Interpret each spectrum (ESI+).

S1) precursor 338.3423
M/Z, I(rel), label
338.3394, 45.19, C22H44NO+ precursor
321.3145, 24.84, C22H41O+
142.1246, 29.76, 
135.1167, 75.59, C10H15+
128.1059, 47.75, 
121.0997, 48.83, 
114.0917, 64.65, C6H12NO+
111.1184, 25.90, 
111.0813, 56.98, C7H11O+
109.1002, 58.89, 
107.0865, 37.48, C8H11+
100.0750, 47.31, C5H10NO+
97.1018, 100.00, C7H13+
97.0650, 40.67, C6H9O+
95.0872, 37.04, 
86.0597, 37.70, C4H8NO+
83.0862, 89.70, C6H11+
81.0708, 53.76, C6H9+
-> Ion C22H44NO+, likely [M+H]+ of C22H43NO; structure open. Class: Fatty Acyls. Retention 380 s.

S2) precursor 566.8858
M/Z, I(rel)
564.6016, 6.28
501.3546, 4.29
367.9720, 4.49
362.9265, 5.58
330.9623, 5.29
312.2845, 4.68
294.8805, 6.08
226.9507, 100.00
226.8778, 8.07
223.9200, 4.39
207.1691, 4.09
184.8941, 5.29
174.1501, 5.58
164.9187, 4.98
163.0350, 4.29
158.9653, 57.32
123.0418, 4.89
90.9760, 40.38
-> Likely inorganic or metal-containing ion. Retention 414 s.

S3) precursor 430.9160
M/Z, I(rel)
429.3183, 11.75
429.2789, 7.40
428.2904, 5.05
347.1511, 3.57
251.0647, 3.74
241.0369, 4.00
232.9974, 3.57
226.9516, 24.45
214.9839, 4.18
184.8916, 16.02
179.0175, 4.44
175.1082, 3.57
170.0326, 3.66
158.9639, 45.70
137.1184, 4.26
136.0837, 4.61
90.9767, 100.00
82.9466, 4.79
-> Probably not a sample metabolite as such: salt cluster ion, C6H6O12Na7+. Retention 407 s.

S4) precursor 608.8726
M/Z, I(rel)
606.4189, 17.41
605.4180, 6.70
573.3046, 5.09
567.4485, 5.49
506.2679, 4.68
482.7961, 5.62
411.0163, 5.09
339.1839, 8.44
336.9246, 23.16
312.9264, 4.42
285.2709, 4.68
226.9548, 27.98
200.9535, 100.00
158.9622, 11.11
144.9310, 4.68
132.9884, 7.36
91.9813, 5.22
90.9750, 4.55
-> Likely inorganic or metal-containing ion. Retention 408 s.

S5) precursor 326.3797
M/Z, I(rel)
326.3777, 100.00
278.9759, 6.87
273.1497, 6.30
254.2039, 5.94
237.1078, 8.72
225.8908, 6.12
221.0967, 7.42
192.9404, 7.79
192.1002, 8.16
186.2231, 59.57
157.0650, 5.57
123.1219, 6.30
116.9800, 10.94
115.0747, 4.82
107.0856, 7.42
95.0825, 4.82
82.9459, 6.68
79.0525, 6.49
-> [M]+ of C22H48N; a weak lead is Didecyl-dimethylammonium, CCCCCCCCCC[N+](C)(C)CCCCCCCCCC or something close to it. Retention 381 s.

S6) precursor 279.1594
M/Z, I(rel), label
277.2183, 3.83, 
233.1328, 5.33, 
191.0846, 3.08, 
165.1258, 3.64, 
161.1055, 2.52, 
151.1514, 3.55, 
150.0311, 15.05, C8H6O3+•
149.0237, 100.00, C8H5O3+
147.1203, 2.62, 
145.1063, 3.27, 
121.0318, 15.70, 
116.9724, 4.11, 
109.1016, 2.80, 
108.0950, 4.39, 
106.0721, 2.80, 
95.0877, 5.61, 
-> Ion C16H23O4+, likely [M+H]+ of C16H22O4; structure open. Class: Benzene and substituted derivatives. Retention 393 s.
Structure candidates for C16H22O4 [M+H]+, most likely first: 0.23 Dibutyl phthalate, CCCCOC(=O)c1ccccc1C(=O)OCCCC | 0.15 Butyl isobutyl phthalate, CCCCOC(=O)c1ccccc1C(=O)OCC(C)C | 0.07 Diisobutyl phthalate, CC(C)COC(=O)c1ccccc1C(=O)OCC(C)C | 0.06 Octyl hydrogen phthalate, CCCCCCCCOC(=O)c1ccccc1C(=O)O | 0.49 none of these

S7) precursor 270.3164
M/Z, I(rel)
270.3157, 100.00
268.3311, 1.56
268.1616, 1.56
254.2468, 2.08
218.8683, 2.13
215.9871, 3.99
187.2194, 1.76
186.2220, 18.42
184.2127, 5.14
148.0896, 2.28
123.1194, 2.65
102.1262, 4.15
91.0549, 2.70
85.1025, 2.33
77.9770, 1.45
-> Ion formula C18H40N+; adduct and structure open. Retention 415 s.

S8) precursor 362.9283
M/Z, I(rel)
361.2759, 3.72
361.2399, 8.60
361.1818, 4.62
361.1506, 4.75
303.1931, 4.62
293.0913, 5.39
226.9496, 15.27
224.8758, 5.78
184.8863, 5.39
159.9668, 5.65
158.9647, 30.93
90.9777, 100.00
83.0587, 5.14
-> Likely inorganic or metal-containing ion. Retention 407 s.

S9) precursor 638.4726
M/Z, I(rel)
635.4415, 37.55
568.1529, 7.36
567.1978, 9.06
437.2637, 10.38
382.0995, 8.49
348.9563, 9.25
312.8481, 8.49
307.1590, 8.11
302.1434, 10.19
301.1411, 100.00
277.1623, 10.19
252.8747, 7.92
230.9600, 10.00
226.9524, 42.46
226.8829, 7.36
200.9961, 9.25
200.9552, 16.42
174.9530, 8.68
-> Best ion formula, uncertain: C33H69NO8P+. A better scan would help confirm this. Retention 392 s.

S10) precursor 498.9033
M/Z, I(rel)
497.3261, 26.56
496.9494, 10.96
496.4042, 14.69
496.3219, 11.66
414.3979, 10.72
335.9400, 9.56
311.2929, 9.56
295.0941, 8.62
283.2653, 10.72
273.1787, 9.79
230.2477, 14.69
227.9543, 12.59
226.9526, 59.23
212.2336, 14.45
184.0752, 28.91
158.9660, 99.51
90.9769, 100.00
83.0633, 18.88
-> Likely inorganic or metal-containing ion. A better scan would help confirm this. Retention 409 s.

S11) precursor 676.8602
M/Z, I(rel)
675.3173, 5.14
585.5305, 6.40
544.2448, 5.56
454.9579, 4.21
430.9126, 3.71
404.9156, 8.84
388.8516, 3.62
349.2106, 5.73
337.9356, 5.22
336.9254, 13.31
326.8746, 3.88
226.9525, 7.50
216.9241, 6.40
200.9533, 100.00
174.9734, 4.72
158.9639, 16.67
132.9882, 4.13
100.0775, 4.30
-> Likely inorganic or metal-containing ion. Retention 414 s.

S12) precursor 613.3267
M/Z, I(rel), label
573.4016, 9.09, 
553.4185, 7.35, 
553.2897, 11.02, 
479.2090, 16.64, 
406.9315, 8.70, 
378.3315, 7.93, 
345.2031, 7.54, C13H21N12+
283.2539, 7.74, 
259.1266, 9.48, 
242.9414, 7.16, 
200.9533, 28.05, 
184.9488, 7.16, 
175.0336, 7.35, 
164.9202, 7.35, 
129.0536, 8.12, 
124.0796, 8.32, 
84.0624, 9.28, 
83.0610, 100.00, C4H7N2+
-> Best ion formula, uncertain: C34H37N12+. A better scan would help confirm this. Retention 415 s.

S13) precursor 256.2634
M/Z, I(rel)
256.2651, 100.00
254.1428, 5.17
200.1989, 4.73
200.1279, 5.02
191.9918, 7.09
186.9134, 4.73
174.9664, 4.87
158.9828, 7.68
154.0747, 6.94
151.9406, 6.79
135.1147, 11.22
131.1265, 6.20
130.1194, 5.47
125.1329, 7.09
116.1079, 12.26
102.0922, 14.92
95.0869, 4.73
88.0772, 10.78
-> Ion C16H34NO+, likely [M+H]+ of C16H33NO; structure open. Retention 415 s.

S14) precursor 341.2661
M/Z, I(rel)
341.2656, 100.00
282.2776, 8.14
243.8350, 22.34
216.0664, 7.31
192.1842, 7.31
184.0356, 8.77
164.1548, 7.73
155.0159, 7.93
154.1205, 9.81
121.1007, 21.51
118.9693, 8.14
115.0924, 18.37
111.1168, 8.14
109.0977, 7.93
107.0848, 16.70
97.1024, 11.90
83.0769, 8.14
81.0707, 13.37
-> By mass alone: 121.1007 C9H13+, 111.1168 C8H15+, 81.0707 C6H9+. Retention 404 s.

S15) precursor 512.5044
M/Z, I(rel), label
512.5062, 54.05, C32H66NO3+ precursor
358.7825, 5.51, 
284.3011, 5.51, 
284.2717, 19.20, 
283.2627, 75.68, C18H35O2+
275.2819, 8.07, 
274.2714, 17.66, 
258.2672, 8.71, 
257.2686, 15.62, 
256.2642, 100.00, C16H34NO+
245.1149, 5.51, 
242.9289, 7.94, 
216.8977, 6.40, 
214.9282, 6.27, 
158.9630, 15.23, 
128.9534, 8.33, 
120.9890, 5.38, 
90.9762, 6.15, 
-> Ion formula C32H66NO3+; adduct and structure open. A better scan would help confirm this. Retention 404 s.

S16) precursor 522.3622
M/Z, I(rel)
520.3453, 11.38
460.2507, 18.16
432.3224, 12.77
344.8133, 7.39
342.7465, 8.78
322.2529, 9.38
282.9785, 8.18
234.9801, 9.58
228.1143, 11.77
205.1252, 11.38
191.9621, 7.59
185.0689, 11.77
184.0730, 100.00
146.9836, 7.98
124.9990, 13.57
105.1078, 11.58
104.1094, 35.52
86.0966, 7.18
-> By mass alone: 86.0966 C5H12N+. Retention 375 s.

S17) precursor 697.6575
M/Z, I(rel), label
666.9332, 6.49, 
559.1437, 5.84, 
480.1894, 7.46, 
462.8069, 6.33, 
437.8786, 6.49, 
437.2095, 8.28, 
402.8482, 7.63, 
364.8730, 6.49, 
362.8378, 6.98, 
361.3290, 29.39, 
360.3234, 100.00, C22H43NNaO+
354.8975, 6.82, 
328.9071, 6.33, 
287.1055, 6.98, 
230.9611, 7.63, 
227.8811, 7.95, 
226.9478, 18.51, 
140.0679, 6.17, C5H11NNaO2+
-> Ion formula C44H86N2NaO2+; adduct and structure open. A better scan would help confirm this. Retention 383 s.

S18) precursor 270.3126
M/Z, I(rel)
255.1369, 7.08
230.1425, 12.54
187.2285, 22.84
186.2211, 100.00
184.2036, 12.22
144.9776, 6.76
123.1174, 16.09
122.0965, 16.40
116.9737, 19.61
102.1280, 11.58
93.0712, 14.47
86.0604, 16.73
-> No confident match or formula. Retention 406 s.

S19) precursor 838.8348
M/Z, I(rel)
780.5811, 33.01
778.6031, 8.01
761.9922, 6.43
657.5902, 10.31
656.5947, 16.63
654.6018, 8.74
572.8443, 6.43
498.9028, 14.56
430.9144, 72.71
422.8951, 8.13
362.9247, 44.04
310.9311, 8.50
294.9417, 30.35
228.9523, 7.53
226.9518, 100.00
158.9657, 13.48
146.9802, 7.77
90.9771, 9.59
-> Probably not a sample metabolite as such: salt cluster ion, C12H8O20F6Na11+. A better scan would help confirm this. Retention 412 s.

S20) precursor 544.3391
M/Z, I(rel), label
544.3384, 17.09, C26H52NNaO7P+ precursor
538.0497, 11.39, 
487.2598, 12.99, 
486.2627, 27.34, 
485.2623, 100.00, C23H43NaO7P+
343.1724, 10.93, 
341.2087, 29.39, C15H34O6P+
340.8598, 10.25, 
340.3041, 23.01, 
339.2926, 30.08, C24H37N+•
321.0603, 9.34, 
316.8258, 10.93, 
262.9193, 10.71, 
200.9523, 12.52, 
164.9322, 10.48, 
146.9812, 25.98, C2H5NaO4P+
136.1237, 11.16, 
82.9414, 10.25, 
-> Best ion formula, uncertain: C26H52NNaO7P+. Class: Glycerophospholipids. Retention 381 s.

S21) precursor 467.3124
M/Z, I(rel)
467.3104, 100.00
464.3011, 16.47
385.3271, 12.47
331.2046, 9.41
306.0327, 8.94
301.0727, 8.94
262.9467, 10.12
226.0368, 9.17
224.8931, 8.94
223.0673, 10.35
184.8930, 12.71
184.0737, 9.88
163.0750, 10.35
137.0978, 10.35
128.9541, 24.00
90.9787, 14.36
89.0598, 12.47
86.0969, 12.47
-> By mass alone: 89.0598 C4H9O2+, 86.0969 C5H12N+. Often a marker: 89.0598 (polyethylene glycol unit); isomers are possible. Retention 400 s.

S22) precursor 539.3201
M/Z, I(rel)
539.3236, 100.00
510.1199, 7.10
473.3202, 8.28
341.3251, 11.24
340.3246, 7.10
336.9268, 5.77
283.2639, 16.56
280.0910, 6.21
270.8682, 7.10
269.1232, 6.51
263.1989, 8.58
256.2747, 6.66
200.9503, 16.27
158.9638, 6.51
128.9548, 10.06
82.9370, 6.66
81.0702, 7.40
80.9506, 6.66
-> By mass alone: 81.0702 C6H9+. Retention 382 s.

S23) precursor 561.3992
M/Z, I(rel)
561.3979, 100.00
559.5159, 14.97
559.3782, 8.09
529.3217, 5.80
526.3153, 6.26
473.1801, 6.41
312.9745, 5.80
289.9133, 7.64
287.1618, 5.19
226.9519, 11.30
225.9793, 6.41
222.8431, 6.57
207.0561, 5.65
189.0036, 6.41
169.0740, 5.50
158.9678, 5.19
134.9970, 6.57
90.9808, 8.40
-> Best ion formula, uncertain: C28H58NaO9+. A better scan would help confirm this. Retention 403 s.

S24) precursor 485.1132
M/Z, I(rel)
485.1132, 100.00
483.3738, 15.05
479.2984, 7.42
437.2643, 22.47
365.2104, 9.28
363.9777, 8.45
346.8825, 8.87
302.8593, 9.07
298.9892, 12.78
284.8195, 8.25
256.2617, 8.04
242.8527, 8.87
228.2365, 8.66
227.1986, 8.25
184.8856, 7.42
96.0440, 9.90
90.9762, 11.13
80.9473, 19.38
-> Best ion formula, uncertain: C23H21F3N2NaO3S+. This ion alone may not settle the call. Retention 410 s.

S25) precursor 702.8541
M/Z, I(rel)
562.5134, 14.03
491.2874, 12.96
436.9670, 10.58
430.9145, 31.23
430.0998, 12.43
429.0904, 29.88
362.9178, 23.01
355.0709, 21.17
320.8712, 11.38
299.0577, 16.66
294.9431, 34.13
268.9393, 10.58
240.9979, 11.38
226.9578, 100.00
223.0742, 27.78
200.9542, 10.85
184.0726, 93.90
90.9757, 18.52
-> Probably not a sample metabolite as such: salt cluster ion, C7H14O21P2Na9+. A better scan would help confirm this. Retention 400 s.

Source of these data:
Sample origin: Fusobacterium nucleatum
Acquired on: maXis
Study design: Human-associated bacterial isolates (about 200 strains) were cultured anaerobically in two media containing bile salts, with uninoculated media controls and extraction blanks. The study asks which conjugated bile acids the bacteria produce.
Run details: time: 72 h anaerobic incubation; material: bacterial culture; strain: Fusobacterium nucleatum CTI_03; extract: methanol; medium: fecal culture medium with bile salts; method: polar C18 reverse phase, positive ESI, maXis Q-ToF
Title: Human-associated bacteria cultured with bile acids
